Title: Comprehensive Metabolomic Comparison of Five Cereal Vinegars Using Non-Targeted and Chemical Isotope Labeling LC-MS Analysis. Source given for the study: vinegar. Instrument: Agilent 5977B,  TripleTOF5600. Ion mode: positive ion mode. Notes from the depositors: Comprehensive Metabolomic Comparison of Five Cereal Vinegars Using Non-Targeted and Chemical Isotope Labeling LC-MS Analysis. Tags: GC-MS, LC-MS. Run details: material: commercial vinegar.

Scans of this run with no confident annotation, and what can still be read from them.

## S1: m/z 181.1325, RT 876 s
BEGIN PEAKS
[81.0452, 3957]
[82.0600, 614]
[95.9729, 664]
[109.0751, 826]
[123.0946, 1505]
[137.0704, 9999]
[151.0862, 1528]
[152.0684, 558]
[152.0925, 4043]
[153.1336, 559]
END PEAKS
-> Best ion formula, uncertain: C10H17N2O+. This spectrum alone may not be enough to confirm it.
Assigned peaks: m/z 81.0452 C4H5N2+ (loss of C6H12O); m/z 137.0704 C7H9N2O+ (loss of C3H8); m/z 151.0862 C8H11N2O+ (loss of C2H6)

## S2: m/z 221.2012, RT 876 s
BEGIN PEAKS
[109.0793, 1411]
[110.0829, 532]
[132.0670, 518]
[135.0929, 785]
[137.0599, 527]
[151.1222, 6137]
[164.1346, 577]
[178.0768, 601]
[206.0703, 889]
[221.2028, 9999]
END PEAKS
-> Best ion formula, uncertain: C14H25N2+.
Assigned peaks: m/z 135.0929 C8H11N2+ (loss of C6H14); m/z 151.1222 C9H15N2+ (loss of C5H10); m/z 221.2028 precursor
Structure candidates for C14H24N2 [M+H]+, most likely first: Antioxidant 22, CCC(C)Nc1ccc(NC(C)CC)cc1, p=17%; other, p=83%

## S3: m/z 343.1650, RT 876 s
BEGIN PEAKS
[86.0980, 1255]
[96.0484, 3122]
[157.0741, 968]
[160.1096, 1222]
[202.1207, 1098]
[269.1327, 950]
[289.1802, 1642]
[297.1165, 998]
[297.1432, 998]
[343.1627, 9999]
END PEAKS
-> Not annotated.
